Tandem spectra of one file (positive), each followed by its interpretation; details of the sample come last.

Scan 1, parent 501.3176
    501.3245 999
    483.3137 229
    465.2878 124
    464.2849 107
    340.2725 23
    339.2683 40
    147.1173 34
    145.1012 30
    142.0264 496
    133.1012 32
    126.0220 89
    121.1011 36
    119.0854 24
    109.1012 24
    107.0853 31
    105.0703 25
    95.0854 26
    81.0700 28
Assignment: Small ions: 147.1173 C11H15+, 145.1012 C11H13+, 133.1012 C10H13+, 121.1011 C9H13+, 107.0853 C8H11+, 105.0703 C8H9+, 95.0854 C7H11+, 81.0700 C6H9+. No formula scored well. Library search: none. Retention 4.7 min.

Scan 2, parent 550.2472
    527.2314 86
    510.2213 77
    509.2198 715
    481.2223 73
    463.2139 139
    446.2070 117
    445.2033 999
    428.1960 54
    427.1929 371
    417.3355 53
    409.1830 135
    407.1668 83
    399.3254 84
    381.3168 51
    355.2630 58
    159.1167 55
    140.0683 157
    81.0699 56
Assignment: Small ions: 159.1167 C12H15+, 81.0699 C6H9+. No formula scored well. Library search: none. Retention 4.7 min.

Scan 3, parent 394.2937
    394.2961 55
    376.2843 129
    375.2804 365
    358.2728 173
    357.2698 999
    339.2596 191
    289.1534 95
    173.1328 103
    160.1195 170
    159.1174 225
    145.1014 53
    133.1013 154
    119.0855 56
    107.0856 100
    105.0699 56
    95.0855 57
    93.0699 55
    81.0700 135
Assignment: Small ions: 173.1328 C13H17+, 159.1174 C12H15+, 145.1014 C11H13+, 133.1013 C10H13+, 119.0855 C9H11+, 107.0856 C8H11+, 105.0699 C8H9+, 95.0855 C7H11+, 93.0699 C7H9+, 81.0700 C6H9+. No formula scored well. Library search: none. Retention 4.7 min.

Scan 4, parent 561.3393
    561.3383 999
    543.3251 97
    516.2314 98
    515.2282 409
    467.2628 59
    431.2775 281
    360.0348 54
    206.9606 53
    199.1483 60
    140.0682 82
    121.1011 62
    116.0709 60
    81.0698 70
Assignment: Small ions: 121.1011 C9H13+, 116.0709 C5H10NO2+, 81.0698 C6H9+. No formula scored well. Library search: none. Retention 4.7 min.

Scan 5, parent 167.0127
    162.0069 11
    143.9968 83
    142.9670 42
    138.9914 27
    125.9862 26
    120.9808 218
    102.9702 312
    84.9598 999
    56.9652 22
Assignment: Likely inorganic or metal-containing ion. Retention 4.7 min.

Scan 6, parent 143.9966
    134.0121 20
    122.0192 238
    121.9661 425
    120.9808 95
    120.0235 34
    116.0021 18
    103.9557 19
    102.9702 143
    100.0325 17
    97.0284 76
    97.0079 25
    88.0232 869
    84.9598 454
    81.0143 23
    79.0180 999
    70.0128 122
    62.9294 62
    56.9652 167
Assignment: Small ions: 97.0284 C5H5O2+, 79.0180 C5H3O+. No formula scored well. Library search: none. Retention 4.8 min.

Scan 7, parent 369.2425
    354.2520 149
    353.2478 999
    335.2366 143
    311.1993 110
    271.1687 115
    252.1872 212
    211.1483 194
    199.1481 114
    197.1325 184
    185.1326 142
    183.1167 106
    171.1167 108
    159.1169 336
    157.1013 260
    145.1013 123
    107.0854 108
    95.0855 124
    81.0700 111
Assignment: Tentative composition C24H33O3+. May be an in-source fragment. Retention 4.8 min.
Fragment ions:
  81.0700: C6H9+
  95.0855: C7H11+
  107.0854: C8H11+
  145.1013: C11H13+
  157.1013: C12H13+
  159.1169: C12H15+
  171.1167: C13H15+
  183.1167: C14H15+
  185.1326: C14H17+
  197.1325: C15H17+
  199.1481: C15H19+
  211.1483: C16H19+
  252.1872: C19H24+•
  271.1687: C18H23O2+
  311.1993: C21H27O2+

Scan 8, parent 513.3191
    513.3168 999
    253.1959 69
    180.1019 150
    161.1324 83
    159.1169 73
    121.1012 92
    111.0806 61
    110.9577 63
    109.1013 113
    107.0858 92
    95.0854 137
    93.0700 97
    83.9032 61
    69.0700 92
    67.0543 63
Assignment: Tentative composition C29H46NaO6+. This spectrum alone may not be enough to confirm it. Retention 4.8 min.
Fragment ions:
  67.0543: C5H7+
  69.0700: C5H9+
  93.0700: C7H9+
  95.0854: C7H11+
  107.0858: C8H11+
  109.1013: C8H13+
  111.0806: C7H11O+
  121.1012: C9H13+
  159.1169: C12H15+
  161.1324: C12H17+
  253.1959: C19H25+
  513.3168: C29H46NaO6+ precursor

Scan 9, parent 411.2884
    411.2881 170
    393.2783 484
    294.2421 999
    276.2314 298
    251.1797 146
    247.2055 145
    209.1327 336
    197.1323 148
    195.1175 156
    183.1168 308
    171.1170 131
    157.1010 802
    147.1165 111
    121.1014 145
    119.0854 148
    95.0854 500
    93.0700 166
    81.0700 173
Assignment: The ion is C27H39O3+. Class: Steroids and steroid derivatives. Retention 4.8 min.
Fragment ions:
  81.0700: C6H9+
  93.0700: C7H9+
  95.0854: C7H11+
  119.0854: C9H11+
  121.1014: C9H13+
  147.1165: C11H15+
  157.1010: C12H13+
  171.1170: C13H15+
  183.1168: C14H15+
  195.1175: C15H15+
  197.1323: C15H17+
  209.1327: C16H17+
  247.2055: C17H27O+
  251.1797: C19H23+
  393.2783: C27H37O2+
  411.2881: C27H39O3+ precursor

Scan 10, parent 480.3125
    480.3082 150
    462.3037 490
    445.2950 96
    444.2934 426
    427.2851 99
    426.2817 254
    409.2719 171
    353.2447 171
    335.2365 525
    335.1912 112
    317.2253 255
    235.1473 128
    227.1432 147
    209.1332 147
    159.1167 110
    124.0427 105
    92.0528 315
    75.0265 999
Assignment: Tentatively CSCCNC(=O)CCC(C)C1CCC2C3C(=O)CC4CC(O)CCC4(C)C3CC(O)C12C or a related isomer (C27H45NO4S, [M+H]+). Class: Steroids and steroid derivatives. Retention 4.8 min.
Fragment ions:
  75.0265: C3H7S+
  92.0528: C3H10NS+
  124.0427: C3H10NO2S+
  159.1167: C12H15+
  209.1332: C16H17+
  227.1432: C16H19O+
  235.1473: C18H19+
  317.2253: C24H29+
  335.1912: C19H29NO2S+•
  335.2365: C24H31O+
  426.2817: C27H40NOS+
  444.2934: C27H42NO2S+
  462.3037: C27H44NO3S+
Candidates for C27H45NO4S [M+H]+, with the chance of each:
  CSCCNC(=O)CCC(C)C1CCC2C3C(=O)CC4CC(O)CCC4(C)C3CC(O)C12C: 0.32
  something else: 0.68

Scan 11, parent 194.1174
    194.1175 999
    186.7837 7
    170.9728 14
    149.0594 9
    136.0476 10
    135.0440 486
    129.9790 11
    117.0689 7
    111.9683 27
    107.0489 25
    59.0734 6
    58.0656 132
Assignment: [M]+ of C11H16NO2; best candidate, uncertain: (4-carboxyphenyl)methyl-trimethylazanium, C[N+](C)(C)Cc1ccc(C(=O)O)cc1. Retention 4.8 min.
Fragment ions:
  58.0656: C3H8N+
  107.0489: C7H7O+
  135.0440: C8H7O2+
  194.1175: C11H16NO2+ precursor
Candidates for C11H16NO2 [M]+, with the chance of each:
  (4-carboxyphenyl)methyl-trimethylazanium, C[N+](C)(C)Cc1ccc(C(=O)O)cc1: 0.58
  (3-carboxyphenyl)methyl-trimethylazanium, C[N+](C)(C)Cc1cccc(C(=O)O)c1: 0.06
  something else: 0.36

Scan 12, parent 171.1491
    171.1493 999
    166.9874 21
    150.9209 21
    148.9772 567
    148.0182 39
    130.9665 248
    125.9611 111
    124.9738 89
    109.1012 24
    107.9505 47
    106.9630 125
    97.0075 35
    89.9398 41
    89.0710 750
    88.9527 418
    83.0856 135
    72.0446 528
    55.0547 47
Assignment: The ion is C9H19N2O+. Retention 4.8 min.

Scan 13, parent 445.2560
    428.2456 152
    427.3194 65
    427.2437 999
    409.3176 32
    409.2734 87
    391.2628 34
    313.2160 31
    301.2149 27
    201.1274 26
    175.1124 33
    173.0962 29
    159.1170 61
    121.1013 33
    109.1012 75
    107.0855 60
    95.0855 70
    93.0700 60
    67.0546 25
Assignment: Ion C24H38NaO6+, likely [M+Na]+ of C24H38O6; structure open. Retention 4.8 min.

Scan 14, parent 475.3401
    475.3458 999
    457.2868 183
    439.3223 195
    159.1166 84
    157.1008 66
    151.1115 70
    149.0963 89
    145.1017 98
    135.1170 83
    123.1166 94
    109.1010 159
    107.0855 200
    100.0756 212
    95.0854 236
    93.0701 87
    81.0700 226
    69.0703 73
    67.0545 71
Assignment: Small ions: 159.1166 C12H15+, 157.1008 C12H13+, 151.1115 C10H15O+, 149.0963 C10H13O+, 145.1017 C11H13+, 135.1170 C10H15+, 123.1166 C9H15+, 109.1010 C8H13+, 107.0855 C8H11+, 100.0756 C5H10NO+, 95.0854 C7H11+, 93.0701 C7H9+, 81.0700 C6H9+, 69.0703 C5H9+, 67.0545 C5H7+. No formula scored well. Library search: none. Retention 4.8 min.

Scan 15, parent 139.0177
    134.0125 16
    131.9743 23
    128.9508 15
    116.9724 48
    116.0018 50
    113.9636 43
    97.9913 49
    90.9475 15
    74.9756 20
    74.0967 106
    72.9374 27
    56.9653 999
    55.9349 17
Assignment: Likely inorganic or metal-containing ion. Retention 4.8 min.

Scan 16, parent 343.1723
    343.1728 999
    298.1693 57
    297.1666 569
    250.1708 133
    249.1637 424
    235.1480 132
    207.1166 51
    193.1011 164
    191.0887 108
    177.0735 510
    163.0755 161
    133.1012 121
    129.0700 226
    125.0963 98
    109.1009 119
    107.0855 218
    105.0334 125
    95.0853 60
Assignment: Tentative composition C21H27O2S+. Retention 4.8 min.
Fragment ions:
  95.0853: C7H11+
  105.0334: C7H5O+
  107.0855: C8H11+
  109.1009: C8H13+
  125.0963: C8H13O+
  129.0700: C10H9+
  133.1012: C10H13+
  163.0755: C10H11O2+
  177.0735: C11H13S+
  191.0887: C12H15S+
  193.1011: C15H13+
  207.1166: C16H15+
  235.1480: C18H19+
  249.1637: C19H21+
  250.1708: C19H22+•
  297.1666: C20H25S+
  343.1728: C21H27O2S+ precursor

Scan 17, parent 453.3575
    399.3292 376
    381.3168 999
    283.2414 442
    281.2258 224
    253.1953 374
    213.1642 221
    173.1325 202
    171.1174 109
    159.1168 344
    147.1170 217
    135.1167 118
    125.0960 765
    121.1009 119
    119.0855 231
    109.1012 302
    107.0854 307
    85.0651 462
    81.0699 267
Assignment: The ion is C27H49O5+. Class: Steroids and steroid derivatives. Retention 4.8 min.
Fragment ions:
  81.0699: C6H9+
  85.0651: C5H9O+
  107.0854: C8H11+
  109.1012: C8H13+
  119.0855: C9H11+
  121.1009: C9H13+
  125.0960: C8H13O+
  135.1167: C10H15+
  147.1170: C11H15+
  159.1168: C12H15+
  171.1174: C13H15+
  173.1325: C13H17+
  213.1642: C16H21+

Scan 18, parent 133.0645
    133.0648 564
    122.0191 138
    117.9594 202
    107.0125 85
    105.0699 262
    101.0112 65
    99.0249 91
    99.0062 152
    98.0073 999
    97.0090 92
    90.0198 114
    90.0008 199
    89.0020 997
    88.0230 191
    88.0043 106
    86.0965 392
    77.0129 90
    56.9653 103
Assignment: Mass differences fit CO to 105.0699. Small ions: 105.0699 C8H9+, 86.0965 C5H12N+. No formula scored well. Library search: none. Retention 4.9 min.

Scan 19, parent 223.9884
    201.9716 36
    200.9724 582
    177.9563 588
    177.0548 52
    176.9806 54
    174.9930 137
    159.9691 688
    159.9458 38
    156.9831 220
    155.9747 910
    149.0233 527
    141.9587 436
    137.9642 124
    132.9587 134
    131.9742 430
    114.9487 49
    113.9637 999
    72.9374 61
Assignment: Likely inorganic or metal-containing ion. Retention 4.9 min.

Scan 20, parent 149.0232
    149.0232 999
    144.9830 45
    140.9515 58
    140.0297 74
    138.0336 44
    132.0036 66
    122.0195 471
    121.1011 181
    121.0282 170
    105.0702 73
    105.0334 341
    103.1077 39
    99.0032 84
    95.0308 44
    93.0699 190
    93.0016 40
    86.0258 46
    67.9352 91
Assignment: The ion is C8H5O3+. This scan alone may not settle the call. Retention 4.9 min.

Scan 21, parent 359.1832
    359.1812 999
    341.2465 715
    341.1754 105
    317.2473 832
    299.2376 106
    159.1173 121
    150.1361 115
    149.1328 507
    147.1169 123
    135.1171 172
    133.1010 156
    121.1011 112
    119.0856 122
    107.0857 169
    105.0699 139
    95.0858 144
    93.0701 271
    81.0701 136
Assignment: Small ions: 159.1173 C12H15+, 149.1328 C11H17+, 147.1169 C11H15+, 135.1171 C10H15+, 133.1010 C10H13+, 121.1011 C9H13+, 119.0856 C9H11+, 107.0857 C8H11+, 105.0699 C8H9+, 95.0858 C7H11+, 93.0701 C7H9+, 81.0701 C6H9+. No formula scored well. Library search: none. Retention 4.9 min.

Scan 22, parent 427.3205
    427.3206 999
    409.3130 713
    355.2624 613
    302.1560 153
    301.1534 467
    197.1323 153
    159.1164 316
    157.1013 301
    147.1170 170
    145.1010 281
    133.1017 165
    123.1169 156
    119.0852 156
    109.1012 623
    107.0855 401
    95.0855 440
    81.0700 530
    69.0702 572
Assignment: Small ions: 159.1164 C12H15+, 157.1013 C12H13+, 147.1170 C11H15+, 145.1010 C11H13+, 133.1017 C10H13+, 123.1169 C9H15+, 119.0852 C9H11+, 109.1012 C8H13+, 107.0855 C8H11+, 95.0855 C7H11+, 81.0700 C6H9+, 69.0702 C5H9+. No formula scored well. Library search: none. Retention 5.0 min.

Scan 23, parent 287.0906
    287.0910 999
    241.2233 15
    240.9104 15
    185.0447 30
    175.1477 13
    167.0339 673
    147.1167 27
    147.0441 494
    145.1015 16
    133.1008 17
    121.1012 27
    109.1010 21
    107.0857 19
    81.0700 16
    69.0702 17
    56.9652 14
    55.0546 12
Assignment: Likely Sakuranetin, COc1cc(O)c2c(c1)OC(c1ccc(O)cc1)CC2=O (C16H14O5, [M+H]+). Class: Flavonoids. Retention 5.0 min.
Fragment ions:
  147.0441: C9H7O2+
  167.0339: C8H7O4+
  185.0447: C8H9O5+
  287.0910: C16H15O5+ precursor
Candidates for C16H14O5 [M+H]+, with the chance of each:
  Sakuranetin, COc1cc(O)c2c(c1)OC(c1ccc(O)cc1)CC2=O: 0.72
  something else: 0.28

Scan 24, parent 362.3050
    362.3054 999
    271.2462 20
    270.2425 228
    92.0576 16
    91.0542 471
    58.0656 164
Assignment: [M]+ of C23H40NO2; probably C[N+](C)(CCCCCCCCCCCCCC(=O)O)Cc1ccccc1 or a near isomer. Class: Benzene and substituted derivatives. Retention 5.0 min.
Fragment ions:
  58.0656: C3H8N+
  91.0542: C7H7+
  270.2425: C16H32NO2+
  362.3054: C23H40NO2+ precursor
Candidates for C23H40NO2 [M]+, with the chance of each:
  C[N+](C)(CCCCCCCCCCCCCC(=O)O)Cc1ccccc1: 0.77
  something else: 0.23

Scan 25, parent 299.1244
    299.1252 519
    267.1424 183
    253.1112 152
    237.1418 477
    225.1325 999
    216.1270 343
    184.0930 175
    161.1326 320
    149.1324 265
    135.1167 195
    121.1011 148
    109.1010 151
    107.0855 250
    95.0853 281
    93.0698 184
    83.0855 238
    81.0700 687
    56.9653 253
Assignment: Tentative composition C16H20NaO4+. Another ion of the same compound would help confirm this. Retention 5.0 min.

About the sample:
Sample origin: Rattus norvegicus
Mass spectrometer: maXis
Sample: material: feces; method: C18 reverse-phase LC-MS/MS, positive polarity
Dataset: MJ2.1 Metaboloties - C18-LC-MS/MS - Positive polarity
